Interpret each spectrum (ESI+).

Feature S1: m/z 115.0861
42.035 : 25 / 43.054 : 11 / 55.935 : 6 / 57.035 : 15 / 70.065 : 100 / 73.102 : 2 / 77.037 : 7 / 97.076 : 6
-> Neutral losses: CH3NO to 70.065. Candidate ion formulas, none certain: C5H11N2O+ (score 0.77, explains 47%). If right, neutral C5H10N2O, [M+H]+. Under C5H11N2O+: assigned ions: 97.076 C5H9N2+, 70.065 C4H8N+, 43.054 C3H7+. Observed at 48.7 min.

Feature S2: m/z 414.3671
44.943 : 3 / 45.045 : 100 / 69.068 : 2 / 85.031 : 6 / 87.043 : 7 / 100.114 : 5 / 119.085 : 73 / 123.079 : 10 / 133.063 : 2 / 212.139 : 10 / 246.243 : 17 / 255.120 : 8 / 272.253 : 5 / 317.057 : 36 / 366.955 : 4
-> Fragments with one fitting formula: 119.085 C9H11+, 87.043 C4H7O2+. Observed at 42.7 min.

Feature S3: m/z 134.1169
45.034 : 11 C2H5O+ (C4H11NO lost) / 57.057 : 10 / 58.065 : 23 C3H8N+ (C3H8O2 lost) / 64.906 : 3 / 64.929 : 5 / 65.038 : 21 C5H5+ (CH11NO2 lost) / 86.097 : 100 C5H12N+ (CH4O2 lost) / 88.074 : 3 / 90.090 : 6 / 107.059 : 17 / 134.118 : 5 precursor
-> C6H16NO2+; most likely C6H15NO2 as [M+H]+. No structure assigned. Observed at 34.5 min.

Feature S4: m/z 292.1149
56.050 : 3 / 60.045 : 4 C2H6NO+ / 74.060 : 6 C3H8NO+ / 86.060 : 7 C4H8NO+ / 88.039 : 12 C3H6NO2+ / 102.054 : 3 / 104.071 : 3 / 114.054 : 11 C5H8NO2+ (C5H10N2O5 lost) / 132.065 : 100 C5H10NO3+ (C5H8N2O4 lost) / 160.061 : 95 C6H10NO4+ (C4H8N2O3 lost)
-> Tentatively NC(=O)CN(CCN(CC(=O)O)CC(=O)O)CC(=O)O (C10H17N3O7, [M+H]+). Likely class: Carboxylic acids and derivatives. Observed at 40.9 min.
Candidates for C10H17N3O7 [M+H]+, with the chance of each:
NC(=O)CN(CCN(CC(=O)O)CC(=O)O)CC(=O)O (0.69)
not listed (0.31)

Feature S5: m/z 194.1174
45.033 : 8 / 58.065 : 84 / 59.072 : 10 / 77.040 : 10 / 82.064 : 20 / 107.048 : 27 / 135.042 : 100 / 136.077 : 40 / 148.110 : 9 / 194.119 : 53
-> Ion formula probably C11H16NO2+. This spectrum alone may not be enough to confirm it. Observed at 38.6 min.

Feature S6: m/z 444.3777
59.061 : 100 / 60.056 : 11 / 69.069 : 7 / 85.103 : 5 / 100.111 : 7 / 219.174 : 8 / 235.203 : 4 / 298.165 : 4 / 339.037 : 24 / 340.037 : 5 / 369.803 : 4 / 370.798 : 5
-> Fragments with one fitting formula: 100.111 C6H14N+, 69.069 C5H9+, 59.061 C2H7N2+. Candidate ion formulas, none certain: C24H50N3O4+ (score 0.18, explains 53%). Observed at 33.9 min.

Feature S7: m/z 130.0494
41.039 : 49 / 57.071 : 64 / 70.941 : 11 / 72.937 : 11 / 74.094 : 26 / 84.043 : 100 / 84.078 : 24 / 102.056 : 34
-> C5H8NO3+; most likely C5H7NO3 as [M+H]+. No structure assigned. Observed at 36.2 min.

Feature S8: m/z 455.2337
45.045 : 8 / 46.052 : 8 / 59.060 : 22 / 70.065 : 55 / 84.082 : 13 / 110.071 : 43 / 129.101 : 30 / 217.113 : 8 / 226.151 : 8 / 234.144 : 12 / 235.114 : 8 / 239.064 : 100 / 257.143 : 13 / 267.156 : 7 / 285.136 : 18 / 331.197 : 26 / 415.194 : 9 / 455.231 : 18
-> Fragments with one fitting formula: 110.071 C5H8N3+, 70.065 C4H8N+, 59.060 C2H7N2+. Often a marker: 110.071 (histidine immonium), 70.065 (proline immonium); isomers are possible. Observed at 39.1 min.

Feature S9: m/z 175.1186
41.039 : 16 C3H5+ (C3H10N4O2 lost) / 60.055 : 24 / 70.065 : 100 C4H8N+ (C2H7N3O2 lost) / 70.101 : 3 / 79.053 : 6 / 98.984 : 14 / 103.054 : 13 / 108.068 : 7 / 116.069 : 22 / 119.084 : 14 / 146.029 : 3
-> Likely Arginine, NC(N)=NCCCC(N)C(=O)O (C6H14N4O2, [M+H]+). Likely class: Carboxylic acids and derivatives. Observed at 47.9 min.
Candidates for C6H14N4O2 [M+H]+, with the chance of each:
Arginine, NC(N)=NCCCC(N)C(=O)O (0.85)
not listed (0.15)

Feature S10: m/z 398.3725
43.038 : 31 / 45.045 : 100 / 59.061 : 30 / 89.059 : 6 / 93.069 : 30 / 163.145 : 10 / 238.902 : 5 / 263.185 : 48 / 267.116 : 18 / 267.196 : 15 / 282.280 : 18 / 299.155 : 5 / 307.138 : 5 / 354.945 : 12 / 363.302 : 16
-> Fragments with one fitting formula: 93.069 C7H9+, 89.059 C4H9O2+. Observed at 35.9 min.

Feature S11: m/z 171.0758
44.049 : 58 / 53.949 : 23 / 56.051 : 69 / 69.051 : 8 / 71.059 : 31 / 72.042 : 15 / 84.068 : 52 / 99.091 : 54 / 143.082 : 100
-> Ion formula probably C7H11N2O3+. Observed at 39.1 min.

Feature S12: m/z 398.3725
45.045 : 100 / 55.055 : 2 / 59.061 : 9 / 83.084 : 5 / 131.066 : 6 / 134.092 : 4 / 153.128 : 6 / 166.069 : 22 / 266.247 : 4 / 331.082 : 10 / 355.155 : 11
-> Candidate ion formulas, none certain: C23H48N3O2+ (score 0.17, explains 40%). Observed at 44.6 min.

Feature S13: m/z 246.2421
55.052 : 10 / 58.066 : 21 / 85.048 : 18 / 85.072 : 1 / 88.075 : 54 C4H10NO+ (C10H22O lost) / 102.089 : 17 / 106.086 : 57 C4H12NO2+ (C10H20 lost) / 124.086 : 8 / 152.139 : 7 / 159.149 : 16 / 228.194 : 6 / 228.231 : 19 C14H30NO+ (H2O lost) / 246.242 : 100 precursor
-> Ion formula C14H32NO2+; adduct and structure open. This scan alone may not settle the call. Observed at 39.4 min.
Candidates, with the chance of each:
Myristic acid, CCCCCCCCCCCCCC(=O)O as [M+NH4]+ (0.30)
2-[decyl(2-hydroxyethyl)amino]ethanol, CCCCCCCCCCN(CCO)CCO as [M+H]+ (0.05)
not listed (0.65)

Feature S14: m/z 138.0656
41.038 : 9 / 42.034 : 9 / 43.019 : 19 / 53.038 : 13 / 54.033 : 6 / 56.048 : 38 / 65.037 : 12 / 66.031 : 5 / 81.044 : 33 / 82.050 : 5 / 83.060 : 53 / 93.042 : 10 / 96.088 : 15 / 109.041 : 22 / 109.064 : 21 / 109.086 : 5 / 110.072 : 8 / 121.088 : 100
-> Ion formula C6H8N3O+; adduct and structure open. Observed at 38.9 min.

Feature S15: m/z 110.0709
43.040 : 7 / 55.053 : 25 / 55.076 : 2 / 56.050 : 100 C3H6N+ (C2H2N2 lost) / 66.033 : 17 / 69.045 : 20 C3H5N2+ (C2H3N lost) / 82.052 : 9 / 83.048 : 22 / 83.062 : 14 / 93.052 : 40 / 110.072 : 56
-> C5H8N3+; most likely C5H7N3 as [M+H]+. No structure assigned. This scan alone may not settle the call. Observed at 43.4 min.
Candidates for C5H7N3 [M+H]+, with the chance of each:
2-(1H-imidazol-5-yl)ethenamine, NC=Cc1cnc[nH]1 (0.06)
3,4-diaminopyridine, N=c1cc[nH]cc1N (0.04)
not listed (0.90)

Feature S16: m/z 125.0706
42.034 : 78 C2H4N+ (C4H5NO lost) / 43.018 : 20 C2H3O+ (C4H6N2 lost) / 43.038 : 18 / 44.045 : 5 / 45.033 : 52 C2H5O+ (C4H4N2 lost) / 56.049 : 28 C3H6N+ (C3H3NO lost) / 80.047 : 5 / 80.868 : 4 / 80.973 : 31 / 82.054 : 31 / 83.060 : 18 C4H7N2+ (C2H2O lost) / 84.045 : 100 C4H6NO+ (C2H3N lost) / 84.082 : 11 / 98.982 : 38 / 125.069 : 22
-> Ion formula probably C6H9N2O+. Observed at 36.3 min.

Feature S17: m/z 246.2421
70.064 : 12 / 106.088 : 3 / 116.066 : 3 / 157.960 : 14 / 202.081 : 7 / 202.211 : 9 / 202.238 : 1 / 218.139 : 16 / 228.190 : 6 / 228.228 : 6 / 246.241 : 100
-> Ion formula probably C14H32NO2+. Observed at 51.5 min.

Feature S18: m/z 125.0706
41.039 : 7 C3H5+ (C3H4N2O lost) / 42.034 : 80 C2H4N+ (C4H5NO lost) / 43.019 : 13 / 56.048 : 18 C3H6N+ (C3H3NO lost) / 57.051 : 8 / 66.031 : 11 / 67.054 : 26 C5H7+ (CH2N2O lost) / 78.039 : 9 / 81.044 : 13 C4H5N2+ (C2H4O lost) / 83.060 : 53 C4H7N2+ (C2H2O lost) / 84.045 : 100 / 94.044 : 9 / 96.068 : 99 / 97.076 : 8 C5H9N2+ (CO lost) / 98.985 : 27 / 107.065 : 10 / 108.041 : 7 / 125.074 : 28
-> Ion formula C6H9N2O+; adduct and structure open. Observed at 32.7 min.

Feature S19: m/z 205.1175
44.050 : 8 C2H6N+ (C6H11NO4 lost) / 68.101 : 3 / 70.065 : 21 C4H8N+ (C4H9NO4 lost) / 71.069 : 16 / 72.081 : 100 C4H10N+ (C4H7NO4 lost) / 97.075 : 8 / 114.055 : 9 C5H8NO2+ (C3H9NO2 lost) / 116.072 : 10 / 116.100 : 3 / 121.027 : 16 / 160.064 : 3 / 160.139 : 5
-> Ion formula probably C8H17N2O4+. This spectrum alone may not be enough to confirm it. Observed at 38.0 min.

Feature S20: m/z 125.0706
42.034 : 40 C2H4N+ (C4H5NO lost) / 43.017 : 18 / 44.021 : 10 / 53.040 : 11 / 79.041 : 4 / 83.057 : 9 / 84.044 : 100 C4H6NO+ (C2H3N lost) / 84.063 : 27 / 91.059 : 9
-> Ion formula probably C6H9N2O+. This spectrum alone may not be enough to confirm it. Observed at 39.5 min.

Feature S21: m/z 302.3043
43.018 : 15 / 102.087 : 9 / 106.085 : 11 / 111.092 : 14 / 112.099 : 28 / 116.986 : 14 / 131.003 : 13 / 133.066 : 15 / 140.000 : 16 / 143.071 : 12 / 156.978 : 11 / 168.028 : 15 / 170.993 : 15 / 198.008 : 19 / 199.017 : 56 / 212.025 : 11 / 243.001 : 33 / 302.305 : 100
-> Ion formula probably C18H40NO2+. Much of the strong signal is not assigned to this ion. Observed at 39.5 min.

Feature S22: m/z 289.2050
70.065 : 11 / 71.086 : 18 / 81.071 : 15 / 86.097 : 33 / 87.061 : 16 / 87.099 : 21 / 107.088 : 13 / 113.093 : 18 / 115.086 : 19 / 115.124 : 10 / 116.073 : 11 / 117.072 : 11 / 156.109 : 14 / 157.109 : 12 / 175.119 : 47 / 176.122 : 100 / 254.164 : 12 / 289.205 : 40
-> Fragments with one fitting formula: 115.086 C5H11N2O+, 86.097 C5H12N+, 70.065 C4H8N+. Often a marker: 86.097 (leucine or isoleucine immonium); isomers are possible. Observed at 39.7 min.

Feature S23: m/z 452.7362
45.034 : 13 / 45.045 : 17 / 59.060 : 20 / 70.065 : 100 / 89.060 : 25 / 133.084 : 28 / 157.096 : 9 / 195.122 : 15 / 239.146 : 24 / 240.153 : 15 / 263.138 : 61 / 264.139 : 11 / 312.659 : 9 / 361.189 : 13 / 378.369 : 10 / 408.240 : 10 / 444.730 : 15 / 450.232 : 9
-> Fragments with one fitting formula: 89.060 C4H9O2+, 70.065 C4H8N+, 59.060 C2H7N2+, 45.034 C2H5O+. Often a marker: 89.060 (polyethylene glycol unit), 70.065 (proline immonium); isomers are possible. Observed at 32.6 min.

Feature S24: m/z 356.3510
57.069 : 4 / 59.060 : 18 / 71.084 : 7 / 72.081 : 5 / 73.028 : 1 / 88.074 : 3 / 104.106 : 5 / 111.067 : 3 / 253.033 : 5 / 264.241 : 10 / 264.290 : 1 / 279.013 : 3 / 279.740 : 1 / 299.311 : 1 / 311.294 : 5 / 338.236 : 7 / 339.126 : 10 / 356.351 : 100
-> Neutral losses: C2H7N to 311.294. Fragments with one fitting formula: 73.028 C3H5O2+, 72.081 C4H10N+, 59.060 C2H7N2+, 57.069 C4H9+. Observed at 34.7 min.

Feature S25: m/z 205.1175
44.050 : 30 C2H6N+ (C6H11NO4 lost) / 57.069 : 30 C4H9+ (C4H8N2O4 lost) / 58.063 : 9 / 72.080 : 100 C4H10N+ (C4H7NO4 lost) / 84.043 : 16 / 100.076 : 44 C5H10NO+ (C3H7NO3 lost) / 100.110 : 2 / 110.061 : 12 / 116.070 : 32 C5H10NO2+ (C3H7NO2 lost) / 122.968 : 2 / 131.895 : 10 / 149.021 : 12 / 160.059 : 12 C6H10NO4+ (C2H7N lost) / 160.074 : 4 / 162.091 : 12 / 188.117 : 29
-> Ion formula probably C8H17N2O4+. Likely class: Carboxylic acids and derivatives. Observed at 44.0 min.

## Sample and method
Sample origin: Homo sapiens
Acquired on: 6545 Q-TOF LC/MS
Dose: 10 uL injection
Title: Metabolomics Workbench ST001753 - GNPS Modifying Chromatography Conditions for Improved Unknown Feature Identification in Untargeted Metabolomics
